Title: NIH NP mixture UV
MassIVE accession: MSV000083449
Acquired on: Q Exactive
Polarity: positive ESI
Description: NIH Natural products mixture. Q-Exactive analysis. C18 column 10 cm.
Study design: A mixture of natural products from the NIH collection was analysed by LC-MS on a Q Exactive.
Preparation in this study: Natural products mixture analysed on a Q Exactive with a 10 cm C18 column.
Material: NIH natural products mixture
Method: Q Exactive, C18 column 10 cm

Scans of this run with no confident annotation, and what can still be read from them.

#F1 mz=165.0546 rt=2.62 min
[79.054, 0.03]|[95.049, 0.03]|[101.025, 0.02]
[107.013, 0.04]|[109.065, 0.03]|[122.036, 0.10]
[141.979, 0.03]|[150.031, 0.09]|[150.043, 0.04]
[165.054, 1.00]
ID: Precursor loses C3H2O3 to 79.054.

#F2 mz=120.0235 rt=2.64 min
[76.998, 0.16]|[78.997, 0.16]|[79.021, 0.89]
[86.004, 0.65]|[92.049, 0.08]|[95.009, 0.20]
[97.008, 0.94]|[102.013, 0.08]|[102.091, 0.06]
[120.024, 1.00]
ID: No confident match or formula.

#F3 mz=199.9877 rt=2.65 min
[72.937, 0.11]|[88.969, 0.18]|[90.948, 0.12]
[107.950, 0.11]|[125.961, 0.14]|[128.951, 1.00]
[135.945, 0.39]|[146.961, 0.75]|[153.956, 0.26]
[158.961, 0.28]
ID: Reads as inorganic or metal-containing ion. Confidence 0.80.

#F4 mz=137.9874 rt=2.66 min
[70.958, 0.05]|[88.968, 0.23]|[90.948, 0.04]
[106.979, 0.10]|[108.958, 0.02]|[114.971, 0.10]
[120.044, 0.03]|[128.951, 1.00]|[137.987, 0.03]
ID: Reads as inorganic or metal-containing ion. Confidence 0.80.

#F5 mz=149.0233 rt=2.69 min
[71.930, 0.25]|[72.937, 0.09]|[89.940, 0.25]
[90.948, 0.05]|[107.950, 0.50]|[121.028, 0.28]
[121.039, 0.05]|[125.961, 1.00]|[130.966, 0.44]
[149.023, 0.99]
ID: Reads as inorganic or metal-containing ion. Confidence 0.80.

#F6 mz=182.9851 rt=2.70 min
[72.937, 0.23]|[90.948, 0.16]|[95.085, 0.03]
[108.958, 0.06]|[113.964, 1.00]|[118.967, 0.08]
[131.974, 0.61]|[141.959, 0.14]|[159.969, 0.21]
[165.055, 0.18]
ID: Reads as inorganic or metal-containing ion. Confidence 0.80.

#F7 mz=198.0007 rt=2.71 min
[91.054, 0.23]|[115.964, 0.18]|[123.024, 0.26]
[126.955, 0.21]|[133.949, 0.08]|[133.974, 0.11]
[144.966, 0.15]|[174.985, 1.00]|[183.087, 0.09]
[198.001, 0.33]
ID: Reads as inorganic or metal-containing ion. Confidence 0.65.

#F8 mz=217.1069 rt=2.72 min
[83.049, 0.28] (C5H7O+)|[89.023, 0.05] (C3H5O3+)|[89.060, 0.10] (C4H9O2+)
[101.060, 0.17] (C5H9O2+)|[111.044, 0.58] (C6H7O2+)|[127.075, 0.07] (C7H11O2+ (loss of C3H6O3))
[129.054, 0.29] (C6H9O3+ (loss of C4H8O2))|[155.070, 1.00] (C8H11O3+ (loss of C2H6O2))|[173.081, 0.62] (C8H13O4+ (loss of C2H4O))
[217.107, 0.58] (C10H17O5+ precursor)
ID: [M+H]+ of C10H16O5; best candidate, uncertain: Lactone G (AA-DEG), O=C1CCCCC(=O)OCCOCCO1. Confidence 0.62.
Candidates for C10H16O5 [M+H]+, with the chance of each: Lactone G (AA-DEG), O=C1CCCCC(=O)OCCOCCO1 62% | other 38%

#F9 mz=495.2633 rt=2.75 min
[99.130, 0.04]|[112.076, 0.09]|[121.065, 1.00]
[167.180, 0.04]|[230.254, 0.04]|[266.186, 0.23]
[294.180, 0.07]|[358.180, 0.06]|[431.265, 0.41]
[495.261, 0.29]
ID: Tentative formulas, best first: C24H39N4O5S+ (81% of fragment height).

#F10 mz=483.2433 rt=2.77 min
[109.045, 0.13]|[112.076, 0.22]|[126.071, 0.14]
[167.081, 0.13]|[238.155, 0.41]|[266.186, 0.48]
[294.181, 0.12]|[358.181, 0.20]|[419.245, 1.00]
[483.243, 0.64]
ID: No confident match or formula.

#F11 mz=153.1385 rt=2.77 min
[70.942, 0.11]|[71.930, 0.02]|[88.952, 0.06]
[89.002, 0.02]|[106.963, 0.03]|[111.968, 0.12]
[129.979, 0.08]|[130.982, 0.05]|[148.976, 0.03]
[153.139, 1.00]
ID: Ion formula probably C9H17N2+. The call may need more than this one scan.

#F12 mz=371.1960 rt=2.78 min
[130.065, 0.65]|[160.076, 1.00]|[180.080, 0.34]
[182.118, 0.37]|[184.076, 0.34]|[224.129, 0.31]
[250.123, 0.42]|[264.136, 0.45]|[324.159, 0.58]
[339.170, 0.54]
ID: Tentative formulas, best first: C21H27N2O4+ (79% of fragment height). Top candidate: [M+H]+ of C21H26N2O4. Assuming C21H27N2O4+: fragments: 339.170 C20H23N2O3+, 324.159 C20H22NO3+, 250.123 C17H16NO+, 224.129 C12H18NO3+, 184.076 C12H10NO+, 182.118 C10H16NO2+, 180.080 C13H10N+, 160.076 C10H10NO+, 130.065 C9H8N+. Precursor loses CH4O to 339.170.

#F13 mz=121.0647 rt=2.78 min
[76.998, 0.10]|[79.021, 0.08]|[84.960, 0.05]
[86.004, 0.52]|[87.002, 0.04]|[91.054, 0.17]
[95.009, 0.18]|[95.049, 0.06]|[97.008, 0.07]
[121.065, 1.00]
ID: Ion formula probably C8H9O+.

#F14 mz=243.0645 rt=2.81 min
[124.050, 0.18] (C5H6N3O+)|[136.854, 0.03]|[136.865, 0.04]
[181.072, 0.76] (C7H9N4O2+ (loss of C2H3Cl))|[183.055, 0.08] (C8H10ClN3+•)|[186.043, 0.05] (C7H9ClN3O+ (loss of C2H3NO))
[201.066, 0.26] (C8H12ClN3O+•)|[211.087, 0.21]|[229.060, 0.06]
[243.063, 1.00] (C9H12ClN4O2+ precursor)
ID: Likely 7-(2-Chloroethyl)theophylline, Cn1c(=O)c2c(ncn2CCCl)n(C)c1=O (C9H11ClN4O2, [M+H]+). Class: Imidazopyrimidines. Confidence 0.79.
Candidates for C9H11ClN4O2 [M+H]+, with the chance of each: 7-(2-Chloroethyl)theophylline, Cn1c(=O)c2c(ncn2CCCl)n(C)c1=O 79% | other 21%

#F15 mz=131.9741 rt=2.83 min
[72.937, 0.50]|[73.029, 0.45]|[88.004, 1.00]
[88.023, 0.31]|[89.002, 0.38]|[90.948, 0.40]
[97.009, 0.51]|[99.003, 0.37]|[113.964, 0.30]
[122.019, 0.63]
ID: Precursor loses H2O to 113.964.

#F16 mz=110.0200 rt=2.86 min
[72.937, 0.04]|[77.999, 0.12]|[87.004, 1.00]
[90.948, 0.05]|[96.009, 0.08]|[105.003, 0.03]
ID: Reads as magnesium adduct ion (MgC2H4N3O+). Confidence 0.92.

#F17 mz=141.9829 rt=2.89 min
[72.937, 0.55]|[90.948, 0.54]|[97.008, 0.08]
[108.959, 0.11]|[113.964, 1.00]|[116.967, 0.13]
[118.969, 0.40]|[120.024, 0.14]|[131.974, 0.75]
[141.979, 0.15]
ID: Reads as inorganic or metal-containing ion. Confidence 0.80.

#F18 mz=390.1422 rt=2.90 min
[86.097, 0.06] (C5H12N+)|[112.075, 0.23] (C6H10NO+)|[120.082, 0.04]
[277.155, 0.17]|[390.142, 1.00] (C20H21N3NaO4+ precursor)
ID: [M+Na]+ of C20H21N3O4; probably CC(NC(=O)C1Cc2ccccc2CN1)C(=O)Nc1ccc2c(c1)OCO2 or a near isomer. Class: Carboxylic acids and derivatives. This ion alone may not settle the call. Confidence 0.79.

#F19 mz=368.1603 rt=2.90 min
[105.878, 0.02]|[105.997, 0.02]|[130.065, 0.07] (C9H8N+)
[132.081, 1.00] (C9H10N+)|[158.917, 0.02]|[172.068, 0.03]
[203.118, 0.16] (C12H15N2O+)|[203.134, 0.02]|[231.113, 0.11] (C13H15N2O2+)
[368.165, 0.04]
ID: [M+H]+ of C20H21N3O4; probably CC(NC(=O)C1Cc2ccccc2CN1)C(=O)Nc1ccc2c(c1)OCO2 or a near isomer. Confidence 0.82.
Candidates for C20H21N3O4 [M+H]+, with the chance of each: CC(NC(=O)C1Cc2ccccc2CN1)C(=O)Nc1ccc2c(c1)OCO2 82% | other 18%

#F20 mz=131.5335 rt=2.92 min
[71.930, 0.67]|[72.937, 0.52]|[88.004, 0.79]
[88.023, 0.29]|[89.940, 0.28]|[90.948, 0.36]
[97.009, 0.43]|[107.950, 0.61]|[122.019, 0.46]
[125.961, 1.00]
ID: Reads as inorganic or metal-containing ion. Confidence 0.80.

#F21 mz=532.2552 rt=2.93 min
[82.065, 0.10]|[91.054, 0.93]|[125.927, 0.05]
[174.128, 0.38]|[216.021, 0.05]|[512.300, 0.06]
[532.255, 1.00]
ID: Unassigned.

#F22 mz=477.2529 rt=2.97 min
[79.088, 0.04]|[102.037, 0.08] (C4H8NS+)|[112.076, 0.06] (C6H10NO+)
[121.065, 1.00] (C8H9O+)|[185.073, 0.04]|[213.068, 0.07] (C9H13N2O2S+)
[284.143, 0.12]|[291.213, 0.03]|[312.138, 0.09] (C14H22N3O3S+)
[477.252, 0.57] (C24H37N4O4S+ precursor)
ID: Ion C24H37N4O4S+, likely [M+H]+ of C24H36N4O4S; structure open. Class: Carboxylic acids and derivatives. Confidence 0.75.

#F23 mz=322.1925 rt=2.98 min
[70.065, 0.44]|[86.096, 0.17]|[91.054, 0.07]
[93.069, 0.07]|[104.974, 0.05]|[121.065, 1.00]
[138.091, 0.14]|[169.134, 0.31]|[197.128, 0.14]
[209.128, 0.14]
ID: No annotation.

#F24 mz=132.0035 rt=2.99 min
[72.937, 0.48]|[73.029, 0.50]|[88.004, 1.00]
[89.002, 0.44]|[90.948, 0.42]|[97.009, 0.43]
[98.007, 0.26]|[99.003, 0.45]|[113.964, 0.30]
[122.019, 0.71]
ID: Not annotated.

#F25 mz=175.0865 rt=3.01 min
[91.054, 0.02]|[117.057, 0.07]|[125.002, 0.03]
[132.081, 1.00] (C9H10N+ (loss of HNCO))|[158.060, 0.71] (C10H8NO+ (loss of NH3))|[175.087, 0.31] (C10H11N2O+ precursor)
ID: [M+H]+ of C10H10N2O; best candidate, uncertain: 1-methyl-1H-indole-3-carboxamide, Cn1cc(C(N)=O)c2ccccc21. Confidence 0.62.
Candidates for C10H10N2O [M+H]+, with the chance of each: 1-methyl-1H-indole-3-carboxamide, Cn1cc(C(N)=O)c2ccccc21 62% | other 38%

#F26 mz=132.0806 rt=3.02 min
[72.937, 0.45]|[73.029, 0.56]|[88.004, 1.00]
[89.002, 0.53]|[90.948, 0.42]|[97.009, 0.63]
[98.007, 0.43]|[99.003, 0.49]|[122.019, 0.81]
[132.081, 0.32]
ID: Ion formula probably C9H10N+. May be an in-source fragment. Some main peaks are unassigned, so the spectrum may be mixed.

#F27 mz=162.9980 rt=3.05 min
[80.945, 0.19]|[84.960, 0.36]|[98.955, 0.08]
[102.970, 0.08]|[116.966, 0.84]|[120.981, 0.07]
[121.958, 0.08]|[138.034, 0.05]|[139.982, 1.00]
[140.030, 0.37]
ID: Reads as inorganic or metal-containing ion. Confidence 0.80.

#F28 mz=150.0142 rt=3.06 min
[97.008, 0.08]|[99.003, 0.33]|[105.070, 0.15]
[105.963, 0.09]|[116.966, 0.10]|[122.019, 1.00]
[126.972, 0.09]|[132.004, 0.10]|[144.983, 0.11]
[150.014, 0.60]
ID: Precursor loses H2O to 132.004, CO to 122.019.

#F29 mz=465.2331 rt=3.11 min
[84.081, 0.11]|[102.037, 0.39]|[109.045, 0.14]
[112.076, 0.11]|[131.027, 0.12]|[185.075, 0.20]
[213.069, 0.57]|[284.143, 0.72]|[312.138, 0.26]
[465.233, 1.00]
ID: Unassigned.

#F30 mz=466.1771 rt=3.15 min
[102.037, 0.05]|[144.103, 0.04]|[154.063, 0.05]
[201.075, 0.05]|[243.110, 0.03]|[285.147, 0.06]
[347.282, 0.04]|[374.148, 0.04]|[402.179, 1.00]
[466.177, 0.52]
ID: Tentative formulas, best first: C23H29N3NaO4S+ (80% of fragment height).

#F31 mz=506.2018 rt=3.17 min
[178.086, 1.00] (C10H12NO2+)|[274.107, 0.41] (C15H16NO4+)|[341.702, 0.03]
[344.149, 0.63] (C19H22NO5+)|[415.459, 0.04]
ID: [M+H]+ of C25H31NO10; probably Alangiside, C=CC1C(OC2OC(CO)C(O)C(O)C2O)OC=C2C(=O)N3CCc4cc(OC)c(O)cc4C3CC21 or a near isomer. Confidence 0.78.
Candidates for C25H31NO10 [M+H]+, with the chance of each: Alangiside, C=CC1C(OC2OC(CO)C(O)C(O)C2O)OC=C2C(=O)N3CCc4cc(OC)c(O)cc4C3CC21 35% | C=CC1C(OC2OC(CO)C(O)C(O)C2O)OC=C2C(=O)N3CCc4ccc(OC)c(O)c4C3CC21 4% | C=CC1C(OC2OC(CO)C(O)C(O)C2O)OC=C2C(=O)N3CCc4cc(O)c(OC)cc4C3CC21 3% | other 58%

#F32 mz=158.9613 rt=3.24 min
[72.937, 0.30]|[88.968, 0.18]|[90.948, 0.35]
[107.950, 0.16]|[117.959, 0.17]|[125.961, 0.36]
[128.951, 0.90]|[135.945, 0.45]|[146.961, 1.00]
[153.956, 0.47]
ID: Reads as inorganic or metal-containing ion. Confidence 0.80.

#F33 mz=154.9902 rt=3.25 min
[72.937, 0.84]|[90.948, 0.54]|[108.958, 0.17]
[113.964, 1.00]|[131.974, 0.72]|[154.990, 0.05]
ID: Reads as inorganic or metal-containing ion. Confidence 0.80.

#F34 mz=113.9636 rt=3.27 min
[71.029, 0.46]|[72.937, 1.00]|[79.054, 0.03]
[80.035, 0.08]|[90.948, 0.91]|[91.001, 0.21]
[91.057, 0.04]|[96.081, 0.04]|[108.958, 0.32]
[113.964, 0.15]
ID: Reads as iron adduct ion (FeC2H4NO+). Confidence 0.97.
